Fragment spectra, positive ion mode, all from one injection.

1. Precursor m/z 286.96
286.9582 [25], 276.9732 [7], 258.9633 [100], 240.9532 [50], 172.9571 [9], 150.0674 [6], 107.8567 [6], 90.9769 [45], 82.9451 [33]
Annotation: Likely inorganic or metal-containing ion. (p = 0.80). tR 0.6 min.

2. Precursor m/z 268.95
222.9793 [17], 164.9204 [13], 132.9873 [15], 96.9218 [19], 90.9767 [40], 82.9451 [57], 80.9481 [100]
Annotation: Likely inorganic or metal-containing ion. (p = 0.80). tR 0.6 min.

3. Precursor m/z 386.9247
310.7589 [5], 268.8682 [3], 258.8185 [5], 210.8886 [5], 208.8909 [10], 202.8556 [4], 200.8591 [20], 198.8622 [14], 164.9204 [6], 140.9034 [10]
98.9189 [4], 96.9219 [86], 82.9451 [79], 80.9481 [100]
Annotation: Likely inorganic or metal-containing ion. (p = 0.80). tR 0.6 min.

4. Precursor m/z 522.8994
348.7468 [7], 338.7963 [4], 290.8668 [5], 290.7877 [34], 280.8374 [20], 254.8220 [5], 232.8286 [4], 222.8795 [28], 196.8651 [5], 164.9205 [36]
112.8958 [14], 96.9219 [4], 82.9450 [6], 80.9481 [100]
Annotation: Likely inorganic or metal-containing ion. (p = 0.80). tR 0.6 min.

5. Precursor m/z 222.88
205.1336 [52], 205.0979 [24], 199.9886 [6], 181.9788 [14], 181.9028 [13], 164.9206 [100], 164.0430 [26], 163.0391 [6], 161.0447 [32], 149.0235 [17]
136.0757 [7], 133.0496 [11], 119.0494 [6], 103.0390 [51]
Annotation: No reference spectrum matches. Formula: undetermined. tR 0.7 min.

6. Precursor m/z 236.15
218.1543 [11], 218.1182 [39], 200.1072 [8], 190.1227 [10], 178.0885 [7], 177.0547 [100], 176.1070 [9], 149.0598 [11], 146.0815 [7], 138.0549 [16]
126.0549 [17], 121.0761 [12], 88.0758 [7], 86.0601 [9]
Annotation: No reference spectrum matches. Formula: undetermined. Small ions: 121.0761 C7H9N2+, 88.0758 C4H10NO+, 86.0601 C4H8NO+. tR 0.7 min.

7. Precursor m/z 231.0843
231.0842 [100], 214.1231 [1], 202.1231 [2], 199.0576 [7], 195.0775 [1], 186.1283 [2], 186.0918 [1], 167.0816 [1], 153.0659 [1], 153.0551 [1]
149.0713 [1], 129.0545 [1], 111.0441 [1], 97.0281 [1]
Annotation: Likely inorganic or metal-containing ion. A better scan would help confirm this. (p = 0.78). tR 0.7 min.

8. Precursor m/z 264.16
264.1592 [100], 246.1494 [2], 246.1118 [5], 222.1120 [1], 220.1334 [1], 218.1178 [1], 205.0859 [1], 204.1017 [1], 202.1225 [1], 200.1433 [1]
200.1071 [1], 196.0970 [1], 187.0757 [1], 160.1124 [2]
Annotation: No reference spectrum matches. Formula: undetermined. Small ions: 160.1124 C11H14N+. tR 0.7 min.

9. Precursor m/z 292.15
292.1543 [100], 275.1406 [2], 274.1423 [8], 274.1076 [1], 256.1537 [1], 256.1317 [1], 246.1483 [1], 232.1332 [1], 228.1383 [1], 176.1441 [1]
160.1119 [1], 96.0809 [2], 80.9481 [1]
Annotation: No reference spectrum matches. Formula: undetermined. Small ions: 96.0809 C6H10N+. tR 0.7 min.

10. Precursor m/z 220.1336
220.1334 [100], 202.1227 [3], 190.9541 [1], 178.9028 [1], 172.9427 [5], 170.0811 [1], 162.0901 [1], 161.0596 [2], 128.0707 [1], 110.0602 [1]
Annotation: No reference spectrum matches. Formula: undetermined. Small ions: 128.0707 C6H10NO2+, 110.0602 C6H8NO+. tR 0.8 min.

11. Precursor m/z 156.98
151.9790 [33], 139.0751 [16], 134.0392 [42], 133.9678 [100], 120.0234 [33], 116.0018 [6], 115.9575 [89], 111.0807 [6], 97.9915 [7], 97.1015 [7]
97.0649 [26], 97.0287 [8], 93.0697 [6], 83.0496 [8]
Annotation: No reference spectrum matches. Formula: undetermined. tR 0.8 min.

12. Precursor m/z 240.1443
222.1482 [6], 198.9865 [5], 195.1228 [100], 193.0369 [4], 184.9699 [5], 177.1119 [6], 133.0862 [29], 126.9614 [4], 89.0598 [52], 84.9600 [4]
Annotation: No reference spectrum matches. Formula: undetermined. Small ions: 133.0862 C6H13O3+, 89.0598 C4H9O2+. Commonly read as 133.0862 (polyethylene glycol unit), 89.0598 (polyethylene glycol unit), though other structures fit. tR 0.8 min.

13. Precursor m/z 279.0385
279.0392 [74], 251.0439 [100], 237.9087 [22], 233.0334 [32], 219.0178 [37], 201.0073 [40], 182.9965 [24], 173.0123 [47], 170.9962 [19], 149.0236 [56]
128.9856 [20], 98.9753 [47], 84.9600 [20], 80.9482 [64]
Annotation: Reads as calcium adduct ion (CaC8H15O8+). (p = 0.87). tR 0.8 min.

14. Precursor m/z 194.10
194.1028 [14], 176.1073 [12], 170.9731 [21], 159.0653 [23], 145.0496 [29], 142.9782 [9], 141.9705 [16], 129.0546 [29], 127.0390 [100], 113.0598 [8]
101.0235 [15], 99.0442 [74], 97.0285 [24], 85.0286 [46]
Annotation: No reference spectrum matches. Formula: undetermined. tR 0.9 min.

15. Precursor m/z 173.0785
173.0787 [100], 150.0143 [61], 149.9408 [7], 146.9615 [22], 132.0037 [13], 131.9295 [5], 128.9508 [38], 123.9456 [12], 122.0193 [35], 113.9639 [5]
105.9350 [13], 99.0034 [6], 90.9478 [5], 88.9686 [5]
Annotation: Likely inorganic or metal-containing ion. A better scan would help confirm this. (p = 0.78). tR 1.0 min.

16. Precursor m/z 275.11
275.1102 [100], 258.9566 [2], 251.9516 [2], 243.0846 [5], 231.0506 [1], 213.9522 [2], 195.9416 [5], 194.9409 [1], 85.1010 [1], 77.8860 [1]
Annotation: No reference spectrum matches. Formula: undetermined. Small ions: 85.1010 C6H13+. tR 1.1 min.

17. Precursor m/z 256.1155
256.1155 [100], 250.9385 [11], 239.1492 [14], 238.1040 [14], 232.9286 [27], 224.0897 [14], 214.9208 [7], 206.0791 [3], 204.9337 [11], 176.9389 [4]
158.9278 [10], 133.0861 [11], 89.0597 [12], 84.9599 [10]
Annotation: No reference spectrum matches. Formula: undetermined. Small ions: 133.0861 C6H13O3+, 89.0597 C4H9O2+. Commonly read as 133.0861 (polyethylene glycol unit), 89.0597 (polyethylene glycol unit), though other structures fit. tR 1.3 min.

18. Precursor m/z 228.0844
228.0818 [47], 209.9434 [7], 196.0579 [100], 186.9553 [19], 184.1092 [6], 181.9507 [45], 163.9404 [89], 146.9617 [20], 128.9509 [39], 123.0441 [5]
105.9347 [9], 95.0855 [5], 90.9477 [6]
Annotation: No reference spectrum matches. Formula: undetermined. tR 1.6 min.

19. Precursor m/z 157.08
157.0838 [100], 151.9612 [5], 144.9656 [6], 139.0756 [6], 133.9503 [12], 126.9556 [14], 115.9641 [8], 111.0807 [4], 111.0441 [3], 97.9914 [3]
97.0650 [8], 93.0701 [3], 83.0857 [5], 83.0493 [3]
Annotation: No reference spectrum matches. Formula: undetermined. Small ions: 93.0701 C7H9+, 83.0857 C6H11+. tR 1.6 min.

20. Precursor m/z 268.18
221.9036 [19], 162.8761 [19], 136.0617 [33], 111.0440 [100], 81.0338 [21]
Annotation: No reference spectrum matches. Formula: undetermined. tR 1.7 min.

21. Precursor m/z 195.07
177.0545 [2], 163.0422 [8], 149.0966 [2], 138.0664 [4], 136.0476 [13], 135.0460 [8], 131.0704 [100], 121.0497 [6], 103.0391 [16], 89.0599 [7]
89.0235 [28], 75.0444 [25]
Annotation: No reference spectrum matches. Formula: undetermined. Small ions: 131.0704 C6H11O3+, 89.0235 C3H5O3+, 75.0444 C3H7O2+. tR 2.1 min.

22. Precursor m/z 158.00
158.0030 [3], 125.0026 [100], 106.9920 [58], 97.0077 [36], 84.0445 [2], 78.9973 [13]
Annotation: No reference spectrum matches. Formula: undetermined. tR 2.2 min.

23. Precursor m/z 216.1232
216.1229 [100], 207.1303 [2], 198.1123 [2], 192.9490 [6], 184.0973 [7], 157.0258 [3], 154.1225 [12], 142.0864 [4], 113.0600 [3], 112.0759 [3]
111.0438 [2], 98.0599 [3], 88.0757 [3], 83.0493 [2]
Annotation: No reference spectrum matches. Formula: undetermined. Small ions: 142.0864 C7H12NO2+, 112.0759 C6H10NO+, 88.0757 C4H10NO+. tR 2.3 min.

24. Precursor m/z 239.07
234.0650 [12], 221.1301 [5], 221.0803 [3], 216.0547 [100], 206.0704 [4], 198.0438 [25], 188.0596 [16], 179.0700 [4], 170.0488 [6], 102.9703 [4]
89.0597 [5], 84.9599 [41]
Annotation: Reads as calcium adduct ion (CaC9H15N2O3+). (p = 0.63). tR 2.7 min.

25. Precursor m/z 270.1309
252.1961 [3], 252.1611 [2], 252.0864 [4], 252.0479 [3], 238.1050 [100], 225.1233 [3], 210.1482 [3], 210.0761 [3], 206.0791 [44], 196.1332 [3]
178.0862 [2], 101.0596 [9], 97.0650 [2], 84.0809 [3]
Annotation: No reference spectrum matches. Formula: undetermined. tR 2.7 min.

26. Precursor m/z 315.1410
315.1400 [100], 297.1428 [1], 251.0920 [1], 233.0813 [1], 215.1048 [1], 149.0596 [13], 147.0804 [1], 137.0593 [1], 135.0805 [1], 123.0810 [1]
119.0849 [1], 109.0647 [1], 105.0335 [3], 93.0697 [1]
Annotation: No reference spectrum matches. Formula: undetermined. Small ions: 135.0805 C9H11O+, 119.0849 C9H11+, 109.0647 C7H9O+. tR 2.7 min.

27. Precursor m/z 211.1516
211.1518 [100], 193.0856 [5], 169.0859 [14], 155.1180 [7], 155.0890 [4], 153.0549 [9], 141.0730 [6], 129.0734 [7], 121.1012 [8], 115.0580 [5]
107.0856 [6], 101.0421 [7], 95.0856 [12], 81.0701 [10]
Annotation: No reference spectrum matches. Formula: undetermined. Small ions: 121.1012 C9H13+, 95.0856 C7H11+, 81.0701 C6H9+. tR 2.8 min.

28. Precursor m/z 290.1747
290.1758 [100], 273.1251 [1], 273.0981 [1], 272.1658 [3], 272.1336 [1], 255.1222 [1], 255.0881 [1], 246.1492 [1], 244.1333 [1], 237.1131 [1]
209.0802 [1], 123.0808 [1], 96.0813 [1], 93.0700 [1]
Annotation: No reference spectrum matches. Formula: undetermined. Small ions: 123.0808 C8H11O+, 96.0813 C6H10N+, 93.0700 C7H9+. tR 3.1 min.

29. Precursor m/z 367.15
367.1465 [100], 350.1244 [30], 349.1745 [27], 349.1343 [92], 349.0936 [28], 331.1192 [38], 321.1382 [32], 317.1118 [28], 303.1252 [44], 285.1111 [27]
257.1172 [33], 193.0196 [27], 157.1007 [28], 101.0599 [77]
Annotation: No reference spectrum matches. Formula: undetermined. Small ions: 157.1007 C12H13+, 101.0599 C5H9O2+. tR 3.1 min.

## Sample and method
Source given for the study: environmental samples
Mass spectrometer: Q Exactive
Sample metadata: material: coral reef seawater dissolved organic matter; extract: PPL solid phase extraction; setting: coral reef
Data set: Coral Reef DOM - HRAMP
MassIVE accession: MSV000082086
